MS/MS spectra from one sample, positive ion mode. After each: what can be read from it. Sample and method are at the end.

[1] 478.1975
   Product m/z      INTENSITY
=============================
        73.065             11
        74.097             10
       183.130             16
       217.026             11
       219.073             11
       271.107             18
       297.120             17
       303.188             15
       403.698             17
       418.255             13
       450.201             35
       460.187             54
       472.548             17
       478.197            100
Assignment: Best ion formula, uncertain: C26H28N3O6+. Confidence 0.59.
Fragment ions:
  73.065: C4H9O+
  74.097: C4H12N+
  271.107: C15H15N2O3+
  297.120: C14H19NO6+•
  450.201: C25H28N3O5+ (CO lost)
  460.187: C26H26N3O5+ (H2O lost)
  478.197: precursor

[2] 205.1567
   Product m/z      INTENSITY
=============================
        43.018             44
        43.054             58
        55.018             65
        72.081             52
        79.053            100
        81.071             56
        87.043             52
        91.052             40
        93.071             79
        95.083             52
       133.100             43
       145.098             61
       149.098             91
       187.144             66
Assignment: By mass alone: 81.071 C6H9+, 55.018 C3H3O+, 43.054 C3H7+, 43.018 C2H3O+.

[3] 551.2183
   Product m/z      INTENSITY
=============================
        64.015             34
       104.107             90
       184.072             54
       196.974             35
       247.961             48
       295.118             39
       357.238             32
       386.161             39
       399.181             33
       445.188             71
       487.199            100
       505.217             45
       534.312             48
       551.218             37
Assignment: Mass differences fit CH2O2 + H2O to 487.199. By mass alone: 104.107 C5H14NO+.

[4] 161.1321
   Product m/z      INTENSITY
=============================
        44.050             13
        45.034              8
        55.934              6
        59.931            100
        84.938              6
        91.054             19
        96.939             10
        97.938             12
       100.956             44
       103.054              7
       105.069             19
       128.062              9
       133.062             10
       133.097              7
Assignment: Best ion formula, uncertain: C12H17+. This spectrum alone may not be enough to confirm it. Much of the strong signal is not assigned to this ion.

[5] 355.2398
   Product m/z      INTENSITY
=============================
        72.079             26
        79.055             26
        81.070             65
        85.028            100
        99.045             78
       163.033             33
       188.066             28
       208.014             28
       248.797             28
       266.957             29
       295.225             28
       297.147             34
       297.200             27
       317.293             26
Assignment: By mass alone: 99.045 C5H7O2+, 85.028 C4H5O2+, 81.070 C6H9+, 79.055 C6H7+.

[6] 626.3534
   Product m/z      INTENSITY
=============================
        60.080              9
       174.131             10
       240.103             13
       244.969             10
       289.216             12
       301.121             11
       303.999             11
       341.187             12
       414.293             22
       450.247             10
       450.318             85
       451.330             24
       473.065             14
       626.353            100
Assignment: Mass differences fit C6H8O6 to 450.318. By mass alone: 60.080 C3H10N+.

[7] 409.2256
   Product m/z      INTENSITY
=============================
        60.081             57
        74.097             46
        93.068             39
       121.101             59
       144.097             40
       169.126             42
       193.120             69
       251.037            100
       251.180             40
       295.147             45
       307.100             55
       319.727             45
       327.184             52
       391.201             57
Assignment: By mass alone: 121.101 C9H13+, 74.097 C4H12N+, 60.081 C3H10N+.

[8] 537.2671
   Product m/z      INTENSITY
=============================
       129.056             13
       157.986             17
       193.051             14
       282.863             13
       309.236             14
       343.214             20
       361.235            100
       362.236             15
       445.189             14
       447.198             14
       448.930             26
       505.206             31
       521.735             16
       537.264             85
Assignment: Best ion formula, uncertain: C26H42NaO10+.

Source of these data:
Sample origin: Homo sapiens
MS platform: 6545 Q-TOF LC/MS
Project: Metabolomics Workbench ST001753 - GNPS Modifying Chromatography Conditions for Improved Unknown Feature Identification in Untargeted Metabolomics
Tags: GNPS
